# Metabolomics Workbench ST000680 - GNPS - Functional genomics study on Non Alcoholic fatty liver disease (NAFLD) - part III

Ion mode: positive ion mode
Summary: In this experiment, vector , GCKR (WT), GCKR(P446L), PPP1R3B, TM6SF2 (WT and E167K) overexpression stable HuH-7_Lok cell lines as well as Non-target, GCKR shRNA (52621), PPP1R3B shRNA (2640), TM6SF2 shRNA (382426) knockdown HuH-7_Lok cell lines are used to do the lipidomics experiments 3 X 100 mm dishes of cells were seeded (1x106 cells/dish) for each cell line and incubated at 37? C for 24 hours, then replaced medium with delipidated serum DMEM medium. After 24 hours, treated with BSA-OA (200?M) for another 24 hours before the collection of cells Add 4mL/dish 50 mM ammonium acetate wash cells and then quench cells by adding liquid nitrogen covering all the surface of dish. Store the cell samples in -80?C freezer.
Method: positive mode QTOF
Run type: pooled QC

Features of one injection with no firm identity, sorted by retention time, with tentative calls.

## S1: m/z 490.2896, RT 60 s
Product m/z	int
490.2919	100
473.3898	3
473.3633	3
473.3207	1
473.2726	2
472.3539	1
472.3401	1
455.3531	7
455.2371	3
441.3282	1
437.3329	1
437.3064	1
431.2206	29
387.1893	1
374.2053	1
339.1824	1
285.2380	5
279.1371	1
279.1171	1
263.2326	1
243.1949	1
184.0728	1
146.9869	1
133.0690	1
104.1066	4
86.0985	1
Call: Ion formula probably C22H46NNaO7P+.

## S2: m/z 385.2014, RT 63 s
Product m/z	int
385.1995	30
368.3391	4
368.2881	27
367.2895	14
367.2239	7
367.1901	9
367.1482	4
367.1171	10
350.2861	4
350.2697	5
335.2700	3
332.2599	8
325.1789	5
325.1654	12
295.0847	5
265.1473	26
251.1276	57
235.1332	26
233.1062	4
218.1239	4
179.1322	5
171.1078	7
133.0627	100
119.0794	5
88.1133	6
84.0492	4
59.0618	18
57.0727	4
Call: Ion formula C23H29O5+; adduct and structure open. A better scan would help confirm this.

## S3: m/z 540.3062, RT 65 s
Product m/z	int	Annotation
540.3058	100	precursor
538.5934	3
523.4056	3
523.3813	5
523.2661	3
522.4294	3
505.4092	2
505.3890	4
487.4138	1
487.3783	7
487.3438	1
481.2314	32	C23H39NaO7P+ (C3H9N lost)
477.3969	5
469.3783	4
459.3849	1
451.3440	2
374.2708	1
335.2867	1
327.1966	1
274.2746	12	C16H36NO2+
205.0844	1
197.1914	2
146.9819	2	C2H5NaO4P+
133.1004	1
133.0842	1
125.1109	1
119.0885	1
104.1087	4
Call: Tentatively the lipid LPC 18:3 (C26H48NO7P, [M+Na]+). Estimated probability 0.66.

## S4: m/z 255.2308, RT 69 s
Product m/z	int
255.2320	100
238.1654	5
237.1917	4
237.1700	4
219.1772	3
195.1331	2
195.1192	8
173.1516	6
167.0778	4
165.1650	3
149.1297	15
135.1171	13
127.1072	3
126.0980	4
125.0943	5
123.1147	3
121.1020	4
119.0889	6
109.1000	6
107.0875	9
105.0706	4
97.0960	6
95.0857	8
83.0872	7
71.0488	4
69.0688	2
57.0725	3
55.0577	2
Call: Ion formula probably C16H31O2+. A better scan would help confirm this.

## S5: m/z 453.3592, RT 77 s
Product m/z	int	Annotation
453.3528	100	precursor
435.3711	32
435.3451	20	C27H47O4+ (H2O lost)
435.3282	9
435.2930	41
418.3066	9
417.3992	12
417.3350	75	C27H45O3+ (2 H2O lost)
399.3232	42	C27H43O2+ (3 H2O lost)
393.1982	6
389.3418	33	C26H45O2+ (CH2O2 + H2O lost)
375.3235	5	C25H43O2+ (C2H6O3 lost)
371.3365	5
347.2234	8
312.2559	10
205.1655	6
133.1072	7
Call: Ion formula probably C27H49O5+. Estimated probability 0.76.

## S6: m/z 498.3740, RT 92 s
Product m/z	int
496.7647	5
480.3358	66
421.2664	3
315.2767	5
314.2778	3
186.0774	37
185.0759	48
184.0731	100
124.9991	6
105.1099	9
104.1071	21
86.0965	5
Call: Fragments with one fitting formula: 104.1071 C5H14NO+, 86.0965 C5H12N+. Possible markers: 104.1071 (choline).

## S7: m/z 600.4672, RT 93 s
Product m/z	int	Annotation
600.4668	100	precursor
598.5583	1
583.4424	4	C30H63O10+ (NH3 lost)
540.2980	1
518.3192	10
459.2502	4
437.2023	3
415.2518	26	C18H39O10+
371.2266	1
327.2047	1
309.1927	1
265.1655	1
221.1372	1	C10H21O5+
177.1118	4	C8H17O4+
133.0850	5	C6H13O3+
104.1095	1
89.0603	3	C4H9O2+
Call: Tentatively Polidocanol, CCCCCCCCCCCCOCCOCCOCCOCCOCCOCCOCCOCCOCCO or a related isomer (C30H62O10, [M+NH4]+). Likely class: Organooxygen compounds. Estimated probability 0.66.
Chance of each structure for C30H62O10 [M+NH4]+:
- Polidocanol, CCCCCCCCCCCCOCCOCCOCCOCCOCCOCCOCCOCCOCCO (66%)
- CCCCCCCCCCC(C)OCCOCCOCCOCCOCCOCCOCCOCCOCCO (in silico) (3%)
- not listed (31%)

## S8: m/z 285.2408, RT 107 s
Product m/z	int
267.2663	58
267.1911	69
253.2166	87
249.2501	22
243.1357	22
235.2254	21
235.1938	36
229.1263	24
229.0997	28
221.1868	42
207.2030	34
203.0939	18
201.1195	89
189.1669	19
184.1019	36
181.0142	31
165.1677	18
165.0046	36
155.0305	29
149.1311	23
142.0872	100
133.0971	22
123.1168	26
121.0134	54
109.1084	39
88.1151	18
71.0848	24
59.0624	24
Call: Fragments with one fitting formula: 123.1168 C9H15+, 71.0848 C5H11+.

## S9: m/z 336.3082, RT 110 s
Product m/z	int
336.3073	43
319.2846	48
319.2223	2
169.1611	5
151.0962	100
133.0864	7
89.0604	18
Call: Fragments with one fitting formula: 133.0864 C6H13O3+, 89.0604 C4H9O2+. Possible markers: 89.0604 (polyethylene glycol unit).

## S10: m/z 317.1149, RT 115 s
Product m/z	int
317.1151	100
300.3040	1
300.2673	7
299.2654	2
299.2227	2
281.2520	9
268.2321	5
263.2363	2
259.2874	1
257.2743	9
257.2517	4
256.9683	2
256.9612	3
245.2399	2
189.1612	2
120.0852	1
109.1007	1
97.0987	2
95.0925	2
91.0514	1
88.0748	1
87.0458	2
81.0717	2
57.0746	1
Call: Fragments with one fitting formula: 109.1007 C8H13+, 88.0748 C4H10NO+.

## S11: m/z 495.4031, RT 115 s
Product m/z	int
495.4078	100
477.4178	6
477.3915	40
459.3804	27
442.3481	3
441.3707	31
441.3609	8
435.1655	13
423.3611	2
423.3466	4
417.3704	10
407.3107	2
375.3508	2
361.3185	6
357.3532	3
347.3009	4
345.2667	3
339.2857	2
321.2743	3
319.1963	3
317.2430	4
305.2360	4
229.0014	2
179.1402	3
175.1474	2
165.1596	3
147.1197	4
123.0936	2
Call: Mass differences fit H2O to 477.3915, 2 H2O to 459.3804, 3 H2O to 441.3707.

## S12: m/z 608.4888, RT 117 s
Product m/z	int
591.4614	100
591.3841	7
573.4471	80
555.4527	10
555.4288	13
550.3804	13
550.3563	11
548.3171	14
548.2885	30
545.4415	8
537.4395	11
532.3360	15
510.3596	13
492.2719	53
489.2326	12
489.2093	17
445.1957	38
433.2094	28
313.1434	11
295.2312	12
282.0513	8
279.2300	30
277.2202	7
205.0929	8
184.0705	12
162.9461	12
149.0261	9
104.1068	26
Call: Ion formula probably C36H66NO6+.

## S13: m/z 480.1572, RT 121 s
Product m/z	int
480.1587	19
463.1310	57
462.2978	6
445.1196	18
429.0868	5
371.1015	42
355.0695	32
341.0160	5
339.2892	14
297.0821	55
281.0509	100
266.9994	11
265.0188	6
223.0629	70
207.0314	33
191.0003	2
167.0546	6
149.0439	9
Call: Mass differences fit NH3 to 463.1310, H2O + NH3 to 445.1196.

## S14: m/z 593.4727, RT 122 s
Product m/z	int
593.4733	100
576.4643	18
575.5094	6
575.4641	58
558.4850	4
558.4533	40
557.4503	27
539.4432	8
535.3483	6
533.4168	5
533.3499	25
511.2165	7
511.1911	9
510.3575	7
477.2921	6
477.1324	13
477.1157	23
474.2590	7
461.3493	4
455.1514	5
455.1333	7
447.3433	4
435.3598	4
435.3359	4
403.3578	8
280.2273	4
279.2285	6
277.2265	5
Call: Mass differences fit 2 H2O to 557.4503.

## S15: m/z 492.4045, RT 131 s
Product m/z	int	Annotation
475.3771	100	C30H51O4+ (NH3 lost)
475.3067	24
475.2917	10
475.1441	16
460.2217	8
457.3670	41	C30H49O3+ (H2O + NH3 lost)
457.3432	11
439.3697	25
439.3499	35
434.1619	15
433.1683	18
432.3654	6
419.2307	6
363.1673	10
335.1878	9
327.2439	8
307.1081	6
297.0861	7
281.0563	23
251.1993	74	C16H27O2+
251.0449	11
223.1690	12	C14H23O2+
211.1345	13	C15H17N+•
205.1594	8	C14H21O+
161.0976	18
121.1003	8	C9H13+
95.0913	6
88.1124	8
Call: Ion formula probably C30H54NO4+. Estimated probability 0.79.

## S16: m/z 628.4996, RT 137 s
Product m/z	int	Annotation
628.4980	100	precursor
626.4989	1
611.4736	4	C32H67O10+ (NH3 lost)
568.3245	1
546.3524	13
487.2793	6
465.2368	3
415.2518	26	C18H39O10+
371.2399	1
327.1970	1
309.1940	1
221.1371	1	C10H21O5+
177.1112	3	C8H17O4+
133.0851	5	C6H13O3+
104.1061	1
89.0599	2	C4H9O2+
Call: Ion C32H70NO10+, likely [M+NH4]+ of C32H66O10; structure open. Likely class: Organooxygen compounds. Estimated probability 0.85.
Chance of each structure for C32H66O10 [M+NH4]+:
- CCCCCCCCCCCCCCOCCOCCOCCOCCOCCOCCOCCOCCOCCO (44%)
- CCCCCCCCCCCCC(C)OCCOCCOCCOCCOCCOCCOCCOCCOCCO (in silico) (3%)
- not listed (53%)

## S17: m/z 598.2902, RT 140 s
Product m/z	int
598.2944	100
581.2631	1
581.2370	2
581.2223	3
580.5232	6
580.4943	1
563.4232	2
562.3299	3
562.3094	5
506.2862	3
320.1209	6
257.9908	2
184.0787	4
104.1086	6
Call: Mass differences fit NH3 to 581.2631, HCl to 562.3094.

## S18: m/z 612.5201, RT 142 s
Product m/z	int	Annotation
612.5211	38	precursor
595.4938	72	C36H67O6+ (NH3 lost)
577.4822	100	C36H65O5+ (H2O + NH3 lost)
559.4706	52	C36H63O4+ (2 H2O + NH3 lost)
541.4586	5	C36H61O3+ (H9NO3 lost)
525.3718	30
524.3640	8
523.4568	3
463.3792	2
449.2633	4
435.3441	19
405.3712	9	C27H49O2+
403.3600	2
399.3305	3
391.3565	16	C26H47O2+
375.3565	3
315.2459	3
297.2418	3
279.2292	9
184.0773	2
169.1235	3
Call: Ion C36H70NO6+, likely [M+NH4]+ of C36H66O6; structure open. Estimated probability 0.86.

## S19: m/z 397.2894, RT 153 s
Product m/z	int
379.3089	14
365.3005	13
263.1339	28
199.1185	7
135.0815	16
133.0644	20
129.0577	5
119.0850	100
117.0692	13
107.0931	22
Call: Fragments with one fitting formula: 119.0850 C9H11+, 117.0692 C9H9+.
